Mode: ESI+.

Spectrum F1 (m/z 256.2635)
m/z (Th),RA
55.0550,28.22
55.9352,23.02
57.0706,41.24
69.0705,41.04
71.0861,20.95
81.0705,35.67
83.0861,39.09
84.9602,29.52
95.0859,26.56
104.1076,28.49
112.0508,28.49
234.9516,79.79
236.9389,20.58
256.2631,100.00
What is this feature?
Ion formula probably C16H34NO+. Estimated probability 0.66. RT 1.0 min.
Peaks:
- 55.0550 = C4H7+
- 57.0706 = C4H9+ (loss of C12H25NO)
- 69.0705 = C5H9+ (loss of C11H25NO)
- 71.0861 = C5H11+ (loss of C11H23NO)
- 81.0705 = C6H9+ (loss of C10H25NO)
- 83.0861 = C6H11+ (loss of C10H23NO)
- 95.0859 = C7H11+ (loss of C9H23NO)
- 104.1076 = C5H14NO+ (loss of C11H20)
- 256.2631 = C16H34NO+ (precursor)

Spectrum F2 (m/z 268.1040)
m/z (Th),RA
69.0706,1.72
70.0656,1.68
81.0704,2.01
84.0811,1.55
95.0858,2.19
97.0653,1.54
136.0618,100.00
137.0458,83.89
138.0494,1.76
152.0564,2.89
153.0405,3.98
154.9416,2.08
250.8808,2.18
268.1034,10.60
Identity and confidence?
[M+H]+ of C10H13N5O4; probably Adenosine, Nc1ncnc2c1ncn2C1OC(CO)C(O)C1O or a near isomer. Likely class: Purine nucleosides. Estimated probability 0.83. RT 0.8 min.
Peaks:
- 136.0618 = C5H6N5+ (loss of C5H8O4)
- 137.0458 = C5H5N4O+ (loss of C5H9NO3)
- 268.1034 = C10H14N5O4+ (precursor)
Possible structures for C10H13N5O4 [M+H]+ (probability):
- Adenosine, Nc1ncnc2c1ncn2C1OC(CO)C(O)C1O, p=0.45
- something else, p=0.55

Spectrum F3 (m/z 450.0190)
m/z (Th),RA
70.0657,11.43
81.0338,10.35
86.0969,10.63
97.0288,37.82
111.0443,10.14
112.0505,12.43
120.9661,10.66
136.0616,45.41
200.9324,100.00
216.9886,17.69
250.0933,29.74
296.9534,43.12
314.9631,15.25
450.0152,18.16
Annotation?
The ion is C10H15N5NaO10P2+. RT 0.8 min.

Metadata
Species: Mus musculus
Mass spectrometer: Q Exactive
Extract: methanol-water (1:1)
Latitude and longitude as deposited: 35.19 N, 97.44 W
Method: C8 column, positive mode, Q Exactive
Material: heart slices
Dataset: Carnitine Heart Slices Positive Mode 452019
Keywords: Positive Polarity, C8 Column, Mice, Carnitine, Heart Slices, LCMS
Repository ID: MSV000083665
